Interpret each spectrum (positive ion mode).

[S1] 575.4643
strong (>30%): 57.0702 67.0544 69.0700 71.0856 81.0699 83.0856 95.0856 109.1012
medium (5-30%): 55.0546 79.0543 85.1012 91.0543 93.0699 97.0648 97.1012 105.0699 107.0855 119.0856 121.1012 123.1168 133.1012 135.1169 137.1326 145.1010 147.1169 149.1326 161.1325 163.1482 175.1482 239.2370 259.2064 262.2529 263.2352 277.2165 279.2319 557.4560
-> Ion formula probably C36H63O5+. Retention time: 524 s.
Fragment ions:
  55.0546 C4H7+
  57.0702 C4H9+
  67.0544 C5H7+
  69.0700 C5H9+
  71.0856 C5H11+
  79.0543 C6H7+
  81.0699 C6H9+
  83.0856 C6H11+
  85.1012 C6H13+
  91.0543 C7H7+
  93.0699 C7H9+
  95.0856 C7H11+
  97.0648 C6H9O+
  97.1012 C7H13+
  105.0699 C8H9+
  107.0855 C8H11+
  109.1012 C8H13+
  119.0856 C9H11+
  123.1168 C9H15+
  133.1012 C10H13+
  135.1169 C10H15+
  137.1326 C10H17+
  145.1010 C11H13+
  147.1169 C11H15+
  149.1326 C11H17+
  161.1325 C12H17+
  163.1482 C12H19+
  175.1482 C13H19+
  239.2370 C16H31O+
  259.2064 C18H27O+
  277.2165 C18H29O2+
  279.2319 C18H31O2+
  557.4560 C36H61O4+

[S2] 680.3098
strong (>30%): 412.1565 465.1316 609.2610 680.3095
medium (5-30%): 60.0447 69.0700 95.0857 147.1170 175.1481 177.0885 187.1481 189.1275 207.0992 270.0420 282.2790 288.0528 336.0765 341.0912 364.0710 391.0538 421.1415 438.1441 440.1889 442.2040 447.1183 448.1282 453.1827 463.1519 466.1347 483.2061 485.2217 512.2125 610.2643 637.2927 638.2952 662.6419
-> Low-mass fragments fit 147.1170 C11H15+, 95.0857 C7H11+, 69.0700 C5H9+, 60.0447 C2H6NO+. No confident formula. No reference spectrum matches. Retention time: 524 s.

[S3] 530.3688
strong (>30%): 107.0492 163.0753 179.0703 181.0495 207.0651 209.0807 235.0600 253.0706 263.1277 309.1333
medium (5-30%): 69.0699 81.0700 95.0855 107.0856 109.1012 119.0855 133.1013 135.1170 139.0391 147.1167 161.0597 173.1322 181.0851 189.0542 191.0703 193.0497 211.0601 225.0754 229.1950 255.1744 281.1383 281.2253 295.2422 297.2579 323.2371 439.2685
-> Likely formula C28H48O8 ([M+NH4]+, ion C28H52NO8+). This scan alone may not settle the call. Confidence 0.79. Retention time: 524 s.
Fragment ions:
  69.0699 C5H9+
  81.0700 C6H9+
  95.0855 C7H11+
  107.0492 C7H7O+
  107.0856 C8H11+
  109.1012 C8H13+
  119.0855 C9H11+
  133.1013 C10H13+
  135.1170 C10H15+
  139.0391 C7H7O3+
  147.1167 C11H15+
  161.0597 C10H9O2+
  163.0753 C10H11O2+
  173.1322 C13H17+
  179.0703 C10H11O3+
  181.0495 C9H9O4+
  181.0851 C10H13O3+
  189.0542 C11H9O3+
  191.0703 C11H11O3+
  193.0497 C10H9O4+
  207.0651 C11H11O4+
  209.0807 C11H13O4+
  211.0601 C10H11O5+
  225.0754 C11H13O5+
  229.1950 C17H25+
  235.0600 C12H11O5+
  253.0706 C12H13O6+
  255.1744 C18H23O+
  263.1277 C15H19O4+
  281.1383 C15H21O5+

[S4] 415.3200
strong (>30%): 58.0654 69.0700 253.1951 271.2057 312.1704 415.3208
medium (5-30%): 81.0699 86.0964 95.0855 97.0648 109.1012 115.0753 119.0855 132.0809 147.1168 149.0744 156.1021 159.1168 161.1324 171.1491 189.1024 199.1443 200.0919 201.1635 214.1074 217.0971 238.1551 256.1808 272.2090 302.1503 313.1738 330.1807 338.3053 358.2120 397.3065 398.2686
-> Likely formula C27H42O3 ([M+H]+, ion C27H43O3+). Retention time: 525 s.

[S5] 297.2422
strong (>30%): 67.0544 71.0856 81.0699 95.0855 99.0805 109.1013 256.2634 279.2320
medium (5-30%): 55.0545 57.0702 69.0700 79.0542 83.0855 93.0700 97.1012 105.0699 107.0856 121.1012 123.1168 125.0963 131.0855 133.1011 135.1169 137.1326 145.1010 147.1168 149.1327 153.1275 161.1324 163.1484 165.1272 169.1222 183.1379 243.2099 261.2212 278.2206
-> Ion formula C18H33O3+; adduct and structure open. Confidence 1.00. Retention time: 522 s.
Fragment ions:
  55.0545 C4H7+
  57.0702 C4H9+
  67.0544 C5H7+
  69.0700 C5H9+
  71.0856 C5H11+
  79.0542 C6H7+
  81.0699 C6H9+
  83.0855 C6H11+
  93.0700 C7H9+
  95.0855 C7H11+
  97.1012 C7H13+
  99.0805 C6H11O+
  105.0699 C8H9+
  107.0856 C8H11+
  109.1013 C8H13+
  123.1168 C9H15+
  125.0963 C8H13O+
  131.0855 C10H11+
  133.1011 C10H13+
  135.1169 C10H15+
  137.1326 C10H17+
  145.1010 C11H13+
  147.1168 C11H15+
  149.1327 C11H17+
  153.1275 C10H17O+
  161.1324 C12H17+
  163.1484 C12H19+
  165.1272 C11H17O+
  169.1222 C10H17O2+
  183.1379 C11H19O2+
  243.2099 C18H27+
  261.2212 C18H29O+
  279.2320 C18H31O2+

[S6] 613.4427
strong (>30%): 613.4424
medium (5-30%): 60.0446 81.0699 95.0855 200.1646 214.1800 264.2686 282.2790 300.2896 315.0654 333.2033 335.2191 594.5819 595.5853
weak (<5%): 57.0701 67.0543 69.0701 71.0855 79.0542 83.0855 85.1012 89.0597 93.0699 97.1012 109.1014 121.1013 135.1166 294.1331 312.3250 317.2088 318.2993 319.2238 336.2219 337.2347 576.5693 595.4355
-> Ion formula probably C33H61N2O8+. This scan alone may not settle the call. Confidence 0.77. Retention time: 521 s.
Fragment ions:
  57.0701 C4H9+
  60.0446 C2H6NO+
  67.0543 C5H7+
  69.0701 C5H9+
  71.0855 C5H11+
  79.0542 C6H7+
  81.0699 C6H9+
  83.0855 C6H11+
  85.1012 C6H13+
  93.0699 C7H9+
  95.0855 C7H11+
  97.1012 C7H13+
  109.1014 C8H13+
  135.1166 C10H15+
  200.1646 C11H22NO2+
  214.1800 C12H24NO2+
  264.2686 C18H34N+
  282.2790 C18H36NO+
  294.1331 C15H20NO5+
  300.2896 C18H38NO2+
  318.2993 C18H40NO3+
  319.2238 C15H31N2O5+
  613.4424 C33H61N2O8+ precursor

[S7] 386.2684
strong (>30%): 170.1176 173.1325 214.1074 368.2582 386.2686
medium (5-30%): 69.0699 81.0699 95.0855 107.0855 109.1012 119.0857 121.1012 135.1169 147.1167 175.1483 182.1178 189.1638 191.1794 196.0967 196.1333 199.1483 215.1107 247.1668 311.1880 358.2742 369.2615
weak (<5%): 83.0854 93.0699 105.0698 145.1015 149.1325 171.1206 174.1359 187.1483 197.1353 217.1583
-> Likely formula C24H35NO3 ([M+H]+, ion C24H36NO3+). Confidence 0.91. Retention time: 518 s.
Fragment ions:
  69.0699 C5H9+
  81.0699 C6H9+
  93.0699 C7H9+
  95.0855 C7H11+
  107.0855 C8H11+
  109.1012 C8H13+
  119.0857 C9H11+
  135.1169 C10H15+
  145.1015 C11H13+
  147.1167 C11H15+
  170.1176 C9H16NO2+
  173.1325 C13H17+
  175.1483 C13H19+
  182.1178 C10H16NO2+
  189.1638 C14H21+
  191.1794 C14H23+
  196.0967 C10H14NO3+
  196.1333 C11H18NO2+
  199.1483 C15H19+
  217.1583 C15H21O+
  358.2742 C23H36NO2+
  368.2582 C24H34NO2+
  386.2686 C24H36NO3+ precursor

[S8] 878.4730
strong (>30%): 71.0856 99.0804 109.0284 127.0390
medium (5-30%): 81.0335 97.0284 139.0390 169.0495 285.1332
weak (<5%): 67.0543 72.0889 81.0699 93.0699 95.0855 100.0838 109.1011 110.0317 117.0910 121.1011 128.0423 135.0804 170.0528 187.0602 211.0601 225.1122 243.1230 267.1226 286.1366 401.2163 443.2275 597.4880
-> Likely formula C42H68O18 ([M+NH4]+, ion C42H72NO18+). Confidence 0.83. Retention time: 523 s.
Fragment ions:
  71.0856 C5H11+
  81.0335 C5H5O+
  97.0284 C5H5O2+
  99.0804 C6H11O+
  109.0284 C6H5O2+
  127.0390 C6H7O3+
  139.0390 C7H7O3+
  169.0495 C8H9O4+
  285.1332 C14H21O6+

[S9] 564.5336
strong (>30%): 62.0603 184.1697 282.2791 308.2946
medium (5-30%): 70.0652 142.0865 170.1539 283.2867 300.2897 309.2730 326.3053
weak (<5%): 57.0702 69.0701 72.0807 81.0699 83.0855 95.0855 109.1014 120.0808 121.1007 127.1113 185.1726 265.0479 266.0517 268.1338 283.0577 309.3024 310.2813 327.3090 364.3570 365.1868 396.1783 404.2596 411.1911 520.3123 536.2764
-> Likely formula C36H69NO3 ([M+H]+, ion C36H70NO3+). Confidence 0.87. Retention time: 519 s.
Fragment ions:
  62.0603 C2H8NO+
  69.0701 C5H9+
  70.0652 C4H8N+
  142.0865 C7H12NO2+
  170.1539 C10H20NO+
  184.1697 C11H22NO+
  282.2791 C18H36NO+
  300.2897 C18H38NO2+
  308.2946 C20H38NO+
  326.3053 C20H40NO2+
Candidates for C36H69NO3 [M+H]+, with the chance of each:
  N-hexadecanoyl-N-(2-hydroxyethyl)octadec-9-enamide, CCCCCCCCC=CCCCCCCCC(=O)N(CCO)C(=O)CCCCCCCCCCCCCCC (0.19)
  CCCCCCCCC=CCCCCCCCC(=O)NCCOC(=O)CCCCCCCCCCCCCCC (in silico) (0.10)
  CCCCCCCCC=CCCCCCCCC(=O)OCCNC(=O)CCCCCCCCCCCCCCC (in silico) (0.07)
  something else (0.64)

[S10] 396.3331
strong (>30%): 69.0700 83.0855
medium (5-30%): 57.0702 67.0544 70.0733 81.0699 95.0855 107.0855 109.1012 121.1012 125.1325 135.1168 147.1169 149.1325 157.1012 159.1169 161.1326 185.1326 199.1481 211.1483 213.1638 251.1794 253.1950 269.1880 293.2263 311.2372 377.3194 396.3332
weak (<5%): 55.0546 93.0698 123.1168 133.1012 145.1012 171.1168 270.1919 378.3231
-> Low-mass fragments fit 161.1326 C12H17+, 159.1169 C12H15+, 157.1012 C12H13+, 149.1325 C11H17+, 147.1169 C11H15+, 135.1168 C10H15+, 125.1325 C9H17+, 109.1012 C8H13+, 107.0855 C8H11+, 95.0855 C7H11+, 83.0855 C6H11+, 81.0699 C6H9+, 69.0700 C5H9+, 67.0544 C5H7+, 57.0702 C4H9+. No confident formula. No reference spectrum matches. Retention time: 524 s.

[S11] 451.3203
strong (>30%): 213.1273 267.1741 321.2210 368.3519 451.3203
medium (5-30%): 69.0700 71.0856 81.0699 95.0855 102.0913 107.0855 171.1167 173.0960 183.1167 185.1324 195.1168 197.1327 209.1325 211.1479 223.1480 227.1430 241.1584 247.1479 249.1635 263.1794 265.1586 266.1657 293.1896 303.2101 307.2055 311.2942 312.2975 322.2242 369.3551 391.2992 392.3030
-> Ion formula probably C30H43O3+. Confidence 0.73. Retention time: 518 s.
Fragment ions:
  69.0700 C5H9+
  71.0856 C5H11+
  81.0699 C6H9+
  95.0855 C7H11+
  107.0855 C8H11+
  171.1167 C13H15+
  173.0960 C12H13O+
  183.1167 C14H15+
  185.1324 C14H17+
  195.1168 C15H15+
  197.1327 C15H17+
  209.1325 C16H17+
  211.1479 C16H19+
  213.1273 C15H17O+
  223.1480 C17H19+
  227.1430 C16H19O+
  241.1584 C17H21O+
  247.1479 C19H19+
  249.1635 C19H21+
  263.1794 C20H23+
  265.1586 C19H21O+
  267.1741 C19H23O+
  293.1896 C21H25O+
  303.2101 C23H27+
  307.2055 C22H27O+
  321.2210 C23H29O+
  391.2992 C28H39O+
  451.3203 C30H43O3+ precursor

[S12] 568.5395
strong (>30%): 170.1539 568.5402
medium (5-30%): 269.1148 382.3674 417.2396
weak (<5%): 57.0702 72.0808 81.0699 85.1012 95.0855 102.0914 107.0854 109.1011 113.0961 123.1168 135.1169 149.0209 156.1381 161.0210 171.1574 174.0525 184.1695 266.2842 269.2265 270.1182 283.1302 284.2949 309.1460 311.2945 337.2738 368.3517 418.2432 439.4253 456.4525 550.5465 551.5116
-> Low-mass fragments fit 170.1539 C10H20NO+. Candidate ion formulas, none certain: C34H70N3O3+, score 0.14. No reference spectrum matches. Retention time: 523 s.

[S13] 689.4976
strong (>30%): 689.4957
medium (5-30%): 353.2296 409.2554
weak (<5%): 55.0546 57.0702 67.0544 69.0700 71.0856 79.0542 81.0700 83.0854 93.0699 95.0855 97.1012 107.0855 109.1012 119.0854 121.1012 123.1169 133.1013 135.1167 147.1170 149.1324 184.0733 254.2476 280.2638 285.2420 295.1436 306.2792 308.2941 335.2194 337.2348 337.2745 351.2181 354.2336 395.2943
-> Low-mass fragments fit 149.1324 C11H17+, 147.1170 C11H15+, 135.1167 C10H15+, 133.1013 C10H13+, 123.1169 C9H15+, 119.0854 C9H11+, 109.1012 C8H13+, 107.0855 C8H11+, 97.1012 C7H13+, 95.0855 C7H11+, 93.0699 C7H9+, 83.0854 C6H11+, 81.0700 C6H9+, 79.0542 C6H7+, 71.0856 C5H11+, 69.0700 C5H9+, 67.0544 C5H7+, 57.0702 C4H9+, 55.0546 C4H7+. No confident formula. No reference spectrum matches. Retention time: 518 s.

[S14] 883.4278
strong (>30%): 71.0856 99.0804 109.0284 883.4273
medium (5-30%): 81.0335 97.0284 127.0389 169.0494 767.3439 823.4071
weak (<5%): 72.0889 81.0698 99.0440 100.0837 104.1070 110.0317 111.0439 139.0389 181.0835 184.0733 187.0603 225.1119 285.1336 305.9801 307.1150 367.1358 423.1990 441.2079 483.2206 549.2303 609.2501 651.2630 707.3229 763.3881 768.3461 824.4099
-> Likely formula C42H68O18 ([M+Na]+, ion C42H68NaO18+). Confidence 0.79. Retention time: 523 s.
Fragment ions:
  71.0856 C5H11+
  81.0335 C5H5O+
  97.0284 C5H5O2+
  99.0804 C6H11O+
  109.0284 C6H5O2+
  127.0389 C6H7O3+
  139.0389 C7H7O3+
  169.0494 C8H9O4+
  307.1150 C14H20NaO6+
  423.1990 C20H32NaO8+
  483.2206 C22H36NaO10+
  609.2501 C28H42NaO13+
  707.3229 C34H52NaO14+
  767.3439 C36H56NaO16+
  823.4071 C40H64NaO16+
  883.4273 C42H68NaO18+ precursor

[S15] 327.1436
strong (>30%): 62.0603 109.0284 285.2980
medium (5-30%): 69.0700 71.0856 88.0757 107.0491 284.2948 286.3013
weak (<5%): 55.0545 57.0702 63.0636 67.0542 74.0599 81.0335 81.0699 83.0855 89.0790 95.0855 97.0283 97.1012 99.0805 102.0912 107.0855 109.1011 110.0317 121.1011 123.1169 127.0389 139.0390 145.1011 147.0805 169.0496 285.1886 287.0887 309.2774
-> Ion formula C16H23O7+; adduct and structure open. This scan alone may not settle the call. Much of the strong signal is not assigned to this ion. Retention time: 516 s.

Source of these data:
Species: Alternaria
Instrument: Q Exactive
Material: fungal culture extract
Method: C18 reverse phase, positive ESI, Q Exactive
Time: 3 weeks
Extract: ethyl acetate
Data set: Chemical and Genetic Fungal Diversity
